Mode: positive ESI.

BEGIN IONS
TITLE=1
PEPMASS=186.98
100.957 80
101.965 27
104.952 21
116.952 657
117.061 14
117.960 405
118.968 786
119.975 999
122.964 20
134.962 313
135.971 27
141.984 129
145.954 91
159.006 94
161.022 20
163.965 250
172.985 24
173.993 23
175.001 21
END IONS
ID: Likely inorganic or metal-containing ion. It comes off at 10.1 min.

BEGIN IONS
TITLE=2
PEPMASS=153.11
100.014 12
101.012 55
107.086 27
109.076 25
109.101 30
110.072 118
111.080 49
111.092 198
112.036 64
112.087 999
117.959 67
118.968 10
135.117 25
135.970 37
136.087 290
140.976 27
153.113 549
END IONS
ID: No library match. No formula scored well. It comes off at 10.0 min.

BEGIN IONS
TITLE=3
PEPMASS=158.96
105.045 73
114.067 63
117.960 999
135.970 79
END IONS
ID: Likely inorganic or metal-containing ion. It comes off at 10.0 min.

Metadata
The study covers: Homo sapiens, Felis catus
Acquired on: qExactive
Study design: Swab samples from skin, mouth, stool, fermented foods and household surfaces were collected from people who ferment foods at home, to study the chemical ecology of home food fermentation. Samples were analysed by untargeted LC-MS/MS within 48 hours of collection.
Extract: 70% methanol swab extract
Method: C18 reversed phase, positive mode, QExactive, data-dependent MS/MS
Title: Fermentation Festival Samples GNPS
